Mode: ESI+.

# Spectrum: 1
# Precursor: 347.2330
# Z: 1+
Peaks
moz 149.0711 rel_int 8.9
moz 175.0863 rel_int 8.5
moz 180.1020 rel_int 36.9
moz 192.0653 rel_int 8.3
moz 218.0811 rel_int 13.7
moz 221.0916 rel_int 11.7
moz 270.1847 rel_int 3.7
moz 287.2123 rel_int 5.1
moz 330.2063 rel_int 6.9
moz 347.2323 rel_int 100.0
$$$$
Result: Ion C20H31N2O3+, likely [M+H]+ of C20H30N2O3; structure open. tR 5.0 min.
Fragment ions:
  149.0711 C8H9N2O+
  175.0863 C10H11N2O+
  180.1020 C10H14NO2+
  192.0653 C10H10NO3+
  218.0811 C12H12NO3+
  221.0916 C11H13N2O3+
  270.1847 C18H24NO+ (C2H7NO2 lost)
  287.2123 C18H27N2O+ (C2H4O2 lost)
  330.2063 C20H28NO3+ (NH3 lost)
  347.2323 C20H31N2O3+ (precursor)

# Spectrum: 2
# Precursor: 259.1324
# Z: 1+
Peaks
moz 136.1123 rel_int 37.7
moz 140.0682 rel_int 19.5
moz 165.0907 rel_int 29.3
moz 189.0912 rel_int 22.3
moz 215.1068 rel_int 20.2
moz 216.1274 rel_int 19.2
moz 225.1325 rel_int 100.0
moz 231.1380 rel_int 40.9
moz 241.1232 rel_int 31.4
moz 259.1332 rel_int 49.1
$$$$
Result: Ion formula probably C16H19O3+. tR 5.0 min.

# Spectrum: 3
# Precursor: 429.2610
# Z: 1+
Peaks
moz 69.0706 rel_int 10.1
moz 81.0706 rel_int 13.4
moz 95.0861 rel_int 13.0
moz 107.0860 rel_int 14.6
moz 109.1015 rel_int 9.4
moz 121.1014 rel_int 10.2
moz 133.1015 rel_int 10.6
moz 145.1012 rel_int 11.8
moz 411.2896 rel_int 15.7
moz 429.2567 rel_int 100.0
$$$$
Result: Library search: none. No confident formula. Fragments with one fitting formula: 145.1012 C11H13+, 133.1015 C10H13+, 121.1014 C9H13+, 109.1015 C8H13+, 107.0860 C8H11+, 95.0861 C7H11+. tR 5.0 min.

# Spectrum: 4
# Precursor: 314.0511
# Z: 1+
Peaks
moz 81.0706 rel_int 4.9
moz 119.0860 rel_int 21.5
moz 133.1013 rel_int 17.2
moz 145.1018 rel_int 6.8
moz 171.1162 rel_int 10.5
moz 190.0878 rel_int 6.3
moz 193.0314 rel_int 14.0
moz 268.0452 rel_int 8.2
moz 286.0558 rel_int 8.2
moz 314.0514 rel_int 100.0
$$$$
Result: Ion formula probably C13H16NO4S2+. A better scan would help confirm this. tR 5.0 min.
Chance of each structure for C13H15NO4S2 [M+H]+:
  Rentiapril, O=C(O)C1CSC(c2ccccc2O)N1C(=O)CCS, p=0.18
  other, p=0.82
Fragment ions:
  81.0706 C6H9+
  119.0860 C9H11+
  133.1013 C10H13+
  145.1018 C11H13+
  171.1162 C13H15+
  193.0314 C10H9O2S+
  314.0514 C13H16NO4S2+ (precursor)

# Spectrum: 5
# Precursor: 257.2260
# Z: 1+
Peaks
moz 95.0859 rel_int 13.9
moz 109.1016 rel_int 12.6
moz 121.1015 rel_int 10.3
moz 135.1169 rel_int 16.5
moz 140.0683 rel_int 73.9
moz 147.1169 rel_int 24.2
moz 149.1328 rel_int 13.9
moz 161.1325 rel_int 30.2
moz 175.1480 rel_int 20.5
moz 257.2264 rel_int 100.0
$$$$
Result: The ion is C19H29+. tR 5.1 min.
Chance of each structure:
  Androstenol, CC12C=CCC1C1CCC3CC(O)CCC3(C)C1CC2 as [M+H-H2O]+, p=0.15
  Androstane-3,17-diol, CC12CCC3C(CCC4CC(O)CCC43C)C1CCC2O as [M+H-2H2O]+, p=0.09
  CC12CCCCC1=CCC1C2CCC2(C)C(O)CCC12 as [M+H-H2O]+, p=0.04
  CC12CCCC1C1=CC=C3CCCCC3(C)C1CC2 as [M+H]+, p=0.04
  other, p=0.68
Fragment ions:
  95.0859 C7H11+
  109.1016 C8H13+
  121.1015 C9H13+
  135.1169 C10H15+
  147.1169 C11H15+
  149.1328 C11H17+
  161.1325 C12H17+ (C7H12 lost)
  175.1480 C13H19+ (C6H10 lost)
  257.2264 C19H29+ (precursor)

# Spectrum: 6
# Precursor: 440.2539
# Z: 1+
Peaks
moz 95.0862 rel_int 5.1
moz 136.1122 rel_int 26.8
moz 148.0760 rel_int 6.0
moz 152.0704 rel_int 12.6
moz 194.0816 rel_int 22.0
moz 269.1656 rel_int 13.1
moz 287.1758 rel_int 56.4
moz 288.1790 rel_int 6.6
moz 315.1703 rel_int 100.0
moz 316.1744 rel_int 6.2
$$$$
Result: Ion formula probably C25H34N3O4+. This ion alone may not settle the call. tR 5.1 min.
Fragment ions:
  95.0862 C7H11+
  136.1122 C9H14N+
  148.0760 C9H10NO+
  152.0704 C8H10NO2+
  194.0816 C10H12NO3+
  269.1656 C17H21N2O+
  287.1758 C17H23N2O2+
  315.1703 C18H23N2O3+

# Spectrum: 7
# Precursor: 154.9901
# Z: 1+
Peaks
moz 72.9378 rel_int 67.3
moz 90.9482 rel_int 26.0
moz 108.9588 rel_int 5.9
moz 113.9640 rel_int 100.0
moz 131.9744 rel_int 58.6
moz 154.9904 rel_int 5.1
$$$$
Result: Reads as inorganic or metal-containing ion. tR 5.1 min.

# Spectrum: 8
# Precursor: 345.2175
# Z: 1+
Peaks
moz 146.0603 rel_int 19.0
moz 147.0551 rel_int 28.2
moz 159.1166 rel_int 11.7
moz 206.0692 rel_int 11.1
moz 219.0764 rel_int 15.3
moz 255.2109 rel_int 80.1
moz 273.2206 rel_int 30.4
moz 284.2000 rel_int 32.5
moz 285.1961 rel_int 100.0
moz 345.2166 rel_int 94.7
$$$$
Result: Ion C20H29N2O3+, likely [M+H]+ of C20H28N2O3; structure open. A better scan would help confirm this. tR 5.1 min.
Fragment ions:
  146.0603 C9H8NO+
  147.0551 C8H7N2O+
  159.1166 C12H15+
  206.0692 C10H10N2O3+•
  219.0764 C11H11N2O3+
  255.2109 C19H27+ (CH2N2O3 lost)
  285.1961 C18H25N2O+ (C2H4O2 lost)
  345.2166 C20H29N2O3+ (precursor)

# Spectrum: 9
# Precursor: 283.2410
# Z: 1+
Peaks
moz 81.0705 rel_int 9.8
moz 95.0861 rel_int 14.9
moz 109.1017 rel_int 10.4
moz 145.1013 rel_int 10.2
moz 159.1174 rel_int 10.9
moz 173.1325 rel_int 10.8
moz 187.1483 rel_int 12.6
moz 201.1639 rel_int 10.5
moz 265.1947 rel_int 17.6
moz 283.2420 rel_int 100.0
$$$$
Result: The ion is C21H31+. tR 5.1 min.
Chance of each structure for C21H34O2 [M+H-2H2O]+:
  C=CC1CCC2C3C(O)CC4CC(O)CCC4(C)C3CCC12C, p=0.13
  C=CC1CCC2C3CCC4CC(O)CCC4(C)C3CC(O)C12C, p=0.09
  other, p=0.78
Fragment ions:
  81.0705 C6H9+
  95.0861 C7H11+
  109.1017 C8H13+
  145.1013 C11H13+
  159.1174 C12H15+
  173.1325 C13H17+
  187.1483 C14H19+ (C7H12 lost)
  201.1639 C15H21+ (C6H10 lost)
  283.2420 C21H31+ (precursor)

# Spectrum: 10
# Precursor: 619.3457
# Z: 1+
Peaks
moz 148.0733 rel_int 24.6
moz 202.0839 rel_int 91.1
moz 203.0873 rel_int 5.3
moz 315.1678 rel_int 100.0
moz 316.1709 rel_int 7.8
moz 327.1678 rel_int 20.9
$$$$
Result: Likely Stercobilinogen, CCC1C(=O)NC(Cc2[nH]c(Cc3[nH]c(CC4NC(=O)C(C)C4CC)c(C)c3CCC(=O)O)c(CCC(=O)O)c2C)C1C (C33H48N4O6, [M+Na]+). tR 5.1 min.
Chance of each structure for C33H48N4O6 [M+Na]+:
  Stercobilinogen, CCC1C(=O)NC(Cc2[nH]c(Cc3[nH]c(CC4NC(=O)C(C)C4CC)c(C)c3CCC(=O)O)c(CCC(=O)O)c2C)C1C, p=0.77
  other, p=0.23
Fragment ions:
  148.0733 C7H11NNaO+
  202.0839 C10H13NNaO2+

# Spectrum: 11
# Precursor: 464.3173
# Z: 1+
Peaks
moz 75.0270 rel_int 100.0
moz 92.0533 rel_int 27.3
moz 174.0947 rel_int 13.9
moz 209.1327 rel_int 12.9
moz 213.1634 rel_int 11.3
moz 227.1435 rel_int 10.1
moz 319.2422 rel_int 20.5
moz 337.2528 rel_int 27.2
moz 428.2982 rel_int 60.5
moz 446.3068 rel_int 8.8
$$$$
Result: [M+H-H2O]+ of C27H47NO4S; best candidate, uncertain: CSCCNC(=O)CCC(C)C1CCC2C3C(O)CC4CC(O)CCC4(C)C3CC(O)C12C. Likely class: Steroids and steroid derivatives. tR 5.1 min.
Chance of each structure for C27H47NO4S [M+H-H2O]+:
  CSCCNC(=O)CCC(C)C1CCC2C3C(O)CC4CC(O)CCC4(C)C3CC(O)C12C, p=0.57
  CSCCNC(=O)CCC(C)C1CCC2C3C(O)C(O)C4CC(O)CCC4(C)C3CCC12C, p=0.09
  other, p=0.34
Fragment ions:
  75.0270 C3H7S+
  92.0533 C3H10NS+
  174.0947 C8H16NOS+
  209.1327 C16H17+
  213.1634 C16H21+
  227.1435 C16H19O+
  319.2422 C24H31+
  337.2528 C24H33O+
  428.2982 C27H42NOS+ (2 H2O lost)

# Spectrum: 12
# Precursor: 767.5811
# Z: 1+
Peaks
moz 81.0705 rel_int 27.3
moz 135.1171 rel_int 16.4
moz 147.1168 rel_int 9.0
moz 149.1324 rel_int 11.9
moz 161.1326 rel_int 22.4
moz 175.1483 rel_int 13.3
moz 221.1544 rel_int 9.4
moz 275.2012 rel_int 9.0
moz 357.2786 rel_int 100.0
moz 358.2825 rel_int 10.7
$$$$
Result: Tentatively CC(CCC(=O)OC1CCC2(C)C(CCC3C2CC(O)C2(C)C(C(C)CCC(=O)O)CCC32)C1)C1CCC2C3CCC4CC(O)CCC4(C)C3CC(O)C12C or a related isomer (C48H78O7, [M+H]+). Likely class: Steroids and steroid derivatives. tR 5.1 min.
Fragment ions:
  81.0705 C6H9+
  135.1171 C10H15+
  147.1168 C11H15+
  149.1324 C11H17+
  161.1326 C12H17+
  175.1483 C13H19+
  221.1544 C14H21O2+
  275.2012 C18H27O2+
  357.2786 C24H37O2+

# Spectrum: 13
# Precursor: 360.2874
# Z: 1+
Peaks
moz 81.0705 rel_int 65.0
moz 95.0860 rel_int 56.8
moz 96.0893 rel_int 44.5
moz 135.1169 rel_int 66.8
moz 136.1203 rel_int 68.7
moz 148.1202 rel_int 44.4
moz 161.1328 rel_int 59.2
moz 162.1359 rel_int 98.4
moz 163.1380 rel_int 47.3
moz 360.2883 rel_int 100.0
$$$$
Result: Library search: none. No confident formula. Fragments with one fitting formula: 135.1169 C10H15+, 95.0860 C7H11+, 81.0705 C6H9+. tR 5.1 min.

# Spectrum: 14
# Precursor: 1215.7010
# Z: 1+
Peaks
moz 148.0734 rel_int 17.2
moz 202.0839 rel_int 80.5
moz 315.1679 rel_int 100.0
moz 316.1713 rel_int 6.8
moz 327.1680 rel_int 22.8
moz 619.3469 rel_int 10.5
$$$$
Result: Ion formula probably C66H96N8NaO12+. Likely class: Tetrapyrroles and derivatives. tR 5.2 min.
Chance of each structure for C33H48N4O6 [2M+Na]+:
  Stercobilinogen, CCC1C(=O)NC(Cc2[nH]c(Cc3[nH]c(CC4NC(=O)C(C)C4CC)c(C)c3CCC(=O)O)c(CCC(=O)O)c2C)C1C, p=0.30
  other, p=0.70
Fragment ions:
  148.0734 C7H11NNaO+

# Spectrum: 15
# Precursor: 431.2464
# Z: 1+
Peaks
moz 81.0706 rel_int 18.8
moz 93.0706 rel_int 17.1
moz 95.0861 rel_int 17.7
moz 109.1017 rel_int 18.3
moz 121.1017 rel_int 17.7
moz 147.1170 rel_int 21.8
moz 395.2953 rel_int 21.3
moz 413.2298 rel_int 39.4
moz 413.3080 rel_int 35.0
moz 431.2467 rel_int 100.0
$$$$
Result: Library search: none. No confident formula. Fragments with one fitting formula: 147.1170 C11H15+, 121.1017 C9H13+, 109.1017 C8H13+, 95.0861 C7H11+. tR 5.2 min.

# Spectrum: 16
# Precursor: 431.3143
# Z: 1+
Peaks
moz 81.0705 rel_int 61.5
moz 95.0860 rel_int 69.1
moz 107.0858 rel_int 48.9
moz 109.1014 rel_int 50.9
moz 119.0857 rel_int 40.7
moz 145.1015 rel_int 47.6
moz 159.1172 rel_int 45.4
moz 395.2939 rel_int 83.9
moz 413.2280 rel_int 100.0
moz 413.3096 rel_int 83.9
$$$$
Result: The ion is C27H43O4+. Likely class: Steroids and steroid derivatives. A better scan would help confirm this. tR 5.2 min.
Fragment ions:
  81.0705 C6H9+
  95.0860 C7H11+
  107.0858 C8H11+
  109.1014 C8H13+
  119.0857 C9H11+
  145.1015 C11H13+
  159.1172 C12H15+
  395.2939 C27H39O2+ (2 H2O lost)

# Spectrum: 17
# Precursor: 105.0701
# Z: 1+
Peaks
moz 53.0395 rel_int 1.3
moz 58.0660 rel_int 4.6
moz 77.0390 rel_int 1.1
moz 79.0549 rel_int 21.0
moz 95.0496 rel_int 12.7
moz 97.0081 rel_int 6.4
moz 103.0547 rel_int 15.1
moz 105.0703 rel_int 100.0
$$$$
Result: The ion is C8H9+. tR 5.2 min.

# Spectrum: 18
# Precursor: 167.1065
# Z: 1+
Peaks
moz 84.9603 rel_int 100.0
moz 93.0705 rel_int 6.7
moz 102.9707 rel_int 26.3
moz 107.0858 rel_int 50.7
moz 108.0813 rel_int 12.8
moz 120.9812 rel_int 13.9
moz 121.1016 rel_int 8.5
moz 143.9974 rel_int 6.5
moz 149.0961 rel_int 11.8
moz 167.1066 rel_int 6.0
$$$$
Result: The ion is C10H15O2+. Some main peaks are unassigned, so the spectrum may be mixed. tR 5.2 min.

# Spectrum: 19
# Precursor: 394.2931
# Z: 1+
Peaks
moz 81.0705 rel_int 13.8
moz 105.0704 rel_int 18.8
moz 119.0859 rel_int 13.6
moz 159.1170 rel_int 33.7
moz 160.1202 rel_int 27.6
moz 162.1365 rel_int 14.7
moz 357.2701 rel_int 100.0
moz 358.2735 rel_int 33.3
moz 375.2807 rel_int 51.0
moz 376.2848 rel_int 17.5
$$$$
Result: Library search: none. No confident formula. Fragments with one fitting formula: 159.1170 C12H15+, 119.0859 C9H11+, 105.0704 C8H9+, 81.0705 C6H9+. tR 5.3 min.

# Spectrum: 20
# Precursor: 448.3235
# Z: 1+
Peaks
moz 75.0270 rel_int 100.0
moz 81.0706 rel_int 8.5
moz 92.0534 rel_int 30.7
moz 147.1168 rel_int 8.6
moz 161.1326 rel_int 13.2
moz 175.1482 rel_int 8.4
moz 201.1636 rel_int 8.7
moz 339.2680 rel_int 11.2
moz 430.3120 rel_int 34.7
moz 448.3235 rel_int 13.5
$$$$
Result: Ion formula probably C27H46NO2S+. tR 5.3 min.
Fragment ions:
  75.0270 C3H7S+
  81.0706 C6H9+
  92.0534 C3H10NS+
  147.1168 C11H15+
  161.1326 C12H17+
  175.1482 C13H19+
  201.1636 C15H21+
  339.2680 C24H35O+
  448.3235 C27H46NO2S+ (precursor)

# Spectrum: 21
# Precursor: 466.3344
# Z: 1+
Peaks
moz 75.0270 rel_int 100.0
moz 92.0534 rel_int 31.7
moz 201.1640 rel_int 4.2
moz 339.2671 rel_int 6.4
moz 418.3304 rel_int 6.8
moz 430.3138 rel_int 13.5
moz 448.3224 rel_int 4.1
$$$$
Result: Tentatively CSCCNC(=O)CCC(C)C1CCC2C3CCC4CC(O)CCC4(C)C3CC(O)C12C or a related isomer (C27H47NO3S, [M+H]+). Likely class: Steroids and steroid derivatives. tR 5.3 min.
Chance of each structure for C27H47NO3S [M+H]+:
  CSCCNC(=O)CCC(C)C1CCC2C3CCC4CC(O)CCC4(C)C3CC(O)C12C, p=0.31
  CSCCNC(=O)CCC(C)C1CCC2C3C(O)CC4CC(O)CCC4(C)C3CCC12C, p=0.19
  other, p=0.50
Fragment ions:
  75.0270 C3H7S+
  92.0534 C3H10NS+
  201.1640 C15H21+
  430.3138 C27H44NOS+ (2 H2O lost)

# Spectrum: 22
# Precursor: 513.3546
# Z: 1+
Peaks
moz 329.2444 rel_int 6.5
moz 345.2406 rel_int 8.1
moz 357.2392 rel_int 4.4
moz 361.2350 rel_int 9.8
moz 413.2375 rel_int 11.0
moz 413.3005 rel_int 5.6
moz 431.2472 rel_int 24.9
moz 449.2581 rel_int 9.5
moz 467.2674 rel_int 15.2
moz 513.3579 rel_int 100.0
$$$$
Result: The ion is C30H50NaO5+. A better scan would help confirm this. tR 5.4 min.

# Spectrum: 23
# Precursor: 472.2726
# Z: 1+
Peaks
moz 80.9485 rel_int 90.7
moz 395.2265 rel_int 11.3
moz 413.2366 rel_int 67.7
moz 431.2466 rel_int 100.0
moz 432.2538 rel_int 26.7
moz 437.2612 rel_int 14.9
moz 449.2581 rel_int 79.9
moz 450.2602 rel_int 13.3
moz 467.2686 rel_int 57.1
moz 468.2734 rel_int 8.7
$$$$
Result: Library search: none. No confident formula. tR 5.4 min.

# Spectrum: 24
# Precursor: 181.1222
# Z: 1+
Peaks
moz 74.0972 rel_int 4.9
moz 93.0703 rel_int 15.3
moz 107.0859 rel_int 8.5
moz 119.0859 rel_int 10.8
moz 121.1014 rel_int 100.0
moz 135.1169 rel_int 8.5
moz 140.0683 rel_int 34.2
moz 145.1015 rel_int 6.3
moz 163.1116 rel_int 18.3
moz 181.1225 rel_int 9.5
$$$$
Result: Ion C11H17O2+, likely [M+H]+ of C11H16O2; structure open. tR 5.4 min.
Fragment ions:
  93.0703 C7H9+ (C4H8O2 lost)
  107.0859 C8H11+ (C3H6O2 lost)
  119.0859 C9H11+ (C2H6O2 lost)
  121.1014 C9H13+ (C2H4O2 lost)
  135.1169 C10H15+ (CH2O2 lost)
  145.1015 C11H13+ (2 H2O lost)
  163.1116 C11H15O+ (H2O lost)
  181.1225 C11H17O2+ (precursor)

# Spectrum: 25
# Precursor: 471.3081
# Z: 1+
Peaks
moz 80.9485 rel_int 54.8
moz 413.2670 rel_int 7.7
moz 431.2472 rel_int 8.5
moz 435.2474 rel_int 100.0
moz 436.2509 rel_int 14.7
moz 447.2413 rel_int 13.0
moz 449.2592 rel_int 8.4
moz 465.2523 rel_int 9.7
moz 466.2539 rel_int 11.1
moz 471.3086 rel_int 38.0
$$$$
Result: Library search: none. No confident formula. tR 5.4 min.

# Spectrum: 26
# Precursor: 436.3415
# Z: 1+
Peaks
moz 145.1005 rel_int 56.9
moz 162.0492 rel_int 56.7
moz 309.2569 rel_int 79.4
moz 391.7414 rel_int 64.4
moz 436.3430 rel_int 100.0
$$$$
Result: Ion formula probably C26H46NO4+. tR 5.4 min.

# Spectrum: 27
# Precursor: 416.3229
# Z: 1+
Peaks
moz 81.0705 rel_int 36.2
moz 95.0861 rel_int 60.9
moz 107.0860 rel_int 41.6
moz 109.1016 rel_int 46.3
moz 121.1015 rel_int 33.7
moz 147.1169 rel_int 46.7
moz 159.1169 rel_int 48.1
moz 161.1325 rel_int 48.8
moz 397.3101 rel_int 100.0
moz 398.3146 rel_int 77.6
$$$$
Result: The ion is C27H43O3+. Likely class: Steroids and steroid derivatives. The selected precursor is its M+1 isotope peak. tR 5.4 min.

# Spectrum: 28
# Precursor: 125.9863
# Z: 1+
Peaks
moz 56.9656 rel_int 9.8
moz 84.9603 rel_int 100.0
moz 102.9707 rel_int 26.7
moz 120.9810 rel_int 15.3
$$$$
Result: Reads as calcium adduct ion (CaC3H4NO2+). tR 5.5 min.

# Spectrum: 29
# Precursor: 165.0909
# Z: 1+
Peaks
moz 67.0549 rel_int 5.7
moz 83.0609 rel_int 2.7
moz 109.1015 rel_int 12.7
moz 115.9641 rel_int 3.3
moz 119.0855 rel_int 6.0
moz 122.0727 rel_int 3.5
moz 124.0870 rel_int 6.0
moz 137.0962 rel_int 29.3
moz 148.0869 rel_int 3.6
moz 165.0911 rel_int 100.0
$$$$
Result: [M+H]+ of C10H12O2; best candidate, uncertain: Duroquinone, CC1=C(C)C(=O)C(C)=C(C)C1=O. A better scan would help confirm this. tR 5.5 min.
Chance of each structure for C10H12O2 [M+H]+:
  Duroquinone, CC1=C(C)C(=O)C(C)=C(C)C1=O, p=0.57
  other, p=0.43
Fragment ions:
  67.0549 C5H7+ (C5H6O2 lost)
  109.1015 C8H13+ (C2O2 lost)
  119.0855 C9H11+ (CH2O2 lost)
  122.0727 C8H10O+•
  137.0962 C9H13O+ (CO lost)
  165.0911 C10H13O2+ (precursor)

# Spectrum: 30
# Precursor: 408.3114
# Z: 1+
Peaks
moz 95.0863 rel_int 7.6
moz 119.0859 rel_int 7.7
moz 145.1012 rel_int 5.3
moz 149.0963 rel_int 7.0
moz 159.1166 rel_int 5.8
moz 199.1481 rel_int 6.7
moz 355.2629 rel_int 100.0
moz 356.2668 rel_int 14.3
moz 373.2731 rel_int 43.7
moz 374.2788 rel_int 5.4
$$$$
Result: Tentatively 7alpha-hydroxy-3-oxo-5beta-cholan-24-oate, CC(CCC(=O)O)C1CCC2C3C(O)CC4CC(=O)CCC4(C)C3CCC12C or a related isomer (C24H38O4, [M+NH4]+). Likely class: Steroids and steroid derivatives. tR 5.5 min.
Chance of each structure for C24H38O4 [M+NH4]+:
  Apocholic acid, CC(CCC(=O)O)C1CCC2=C3CCC4CC(O)CCC4(C)C3CC(O)C21C, p=0.30
  7alpha-hydroxy-3-oxo-5beta-cholan-24-oate, CC(CCC(=O)O)C1CCC2C3C(O)CC4CC(=O)CCC4(C)C3CCC12C, p=0.12
  other, p=0.58
Fragment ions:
  95.0863 C7H11+
  119.0859 C9H11+
  145.1012 C11H13+
  149.0963 C10H13O+
  159.1166 C12H15+
  199.1481 C15H19+
  355.2629 C24H35O2+ (2 H2O + NH3 lost)
  373.2731 C24H37O3+ (H2O + NH3 lost)

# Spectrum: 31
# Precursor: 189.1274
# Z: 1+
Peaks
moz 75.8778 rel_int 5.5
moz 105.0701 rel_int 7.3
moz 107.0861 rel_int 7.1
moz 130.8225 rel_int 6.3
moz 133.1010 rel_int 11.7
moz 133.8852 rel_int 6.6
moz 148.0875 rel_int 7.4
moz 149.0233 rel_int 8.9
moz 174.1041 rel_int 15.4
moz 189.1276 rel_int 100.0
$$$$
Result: Ion formula probably C13H17O+. tR 5.6 min.
Chance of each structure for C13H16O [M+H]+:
  1-(2,3,6-trimethylphenyl)-3-buten-2-one, C=CC(=O)Cc1c(C)ccc(C)c1C, p=0.11
  2,4,6,7-tetramethyl-2,3-dihydroinden-1-one, Cc1cc(C)c2c(c1C)C(=O)C(C)C2, p=0.08
  1-(2,3,5,6-tetramethylphenyl)prop-2-en-1-one, C=CC(=O)c1c(C)c(C)cc(C)c1C, p=0.06
  other, p=0.75
Fragment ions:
  105.0701 C8H9+ (C5H8O lost)
  107.0861 C8H11+ (C5H6O lost)
  133.1010 C10H13+ (C3H4O lost)
  148.0875 C10H12O+•
  174.1041 C12H14O+•
  189.1276 C13H17O+ (precursor)

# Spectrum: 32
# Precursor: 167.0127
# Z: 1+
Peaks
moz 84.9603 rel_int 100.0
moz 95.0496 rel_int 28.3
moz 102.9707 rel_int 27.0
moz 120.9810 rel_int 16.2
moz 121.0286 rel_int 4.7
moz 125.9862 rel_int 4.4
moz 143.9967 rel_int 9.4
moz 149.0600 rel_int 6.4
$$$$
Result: Reads as inorganic or metal-containing ion. tR 5.6 min.

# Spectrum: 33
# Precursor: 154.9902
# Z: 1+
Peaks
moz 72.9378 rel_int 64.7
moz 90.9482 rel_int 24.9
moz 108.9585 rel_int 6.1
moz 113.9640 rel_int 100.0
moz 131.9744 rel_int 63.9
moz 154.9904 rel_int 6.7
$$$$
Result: Reads as inorganic or metal-containing ion. tR 5.6 min.

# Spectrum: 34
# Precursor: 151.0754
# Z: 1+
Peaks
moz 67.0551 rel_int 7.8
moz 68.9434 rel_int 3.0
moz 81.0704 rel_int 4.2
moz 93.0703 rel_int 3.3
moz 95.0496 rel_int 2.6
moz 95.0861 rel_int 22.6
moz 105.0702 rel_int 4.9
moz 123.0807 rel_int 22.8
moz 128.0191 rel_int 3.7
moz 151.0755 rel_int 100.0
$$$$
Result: Ion C9H11O2+, likely [M+H]+ of C9H10O2; structure open. tR 5.7 min.
Chance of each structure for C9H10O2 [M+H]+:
  2-Ethyl-4-(2-furanyl)-2-propenal, CCC(C=O)=Cc1ccco1, p=0.12
  2-methyl-3-(3-methylfuran-2-yl)prop-2-enal, CC(C=O)=Cc1occc1C, p=0.06
  other, p=0.82
Fragment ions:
  67.0551 C5H7+ (C4H4O2 lost)
  81.0704 C6H9+ (C3H2O2 lost)
  93.0703 C7H9+ (C2H2O2 lost)
  95.0496 C6H7O+ (C3H4O lost)
  95.0861 C7H11+ (C2O2 lost)
  105.0702 C8H9+ (CH2O2 lost)
  123.0807 C8H11O+ (CO lost)
  151.0755 C9H11O2+ (precursor)

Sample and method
Organism: Rattus norvegicus
Mass spectrometer: Q Exactive
Strain: Sprague Dawley
Extract: methanol-water methanol-water (1:1)
Latitude and longitude as deposited: 42.06 N, 87.67 W
Method: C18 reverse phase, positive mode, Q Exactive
Treatment: prebiotic diet (GOS and polydextrose)
Material: feces
Sleep: ad libitum
Time: time point 4
Title: ONR Primary - Stool and Plasma
Tags: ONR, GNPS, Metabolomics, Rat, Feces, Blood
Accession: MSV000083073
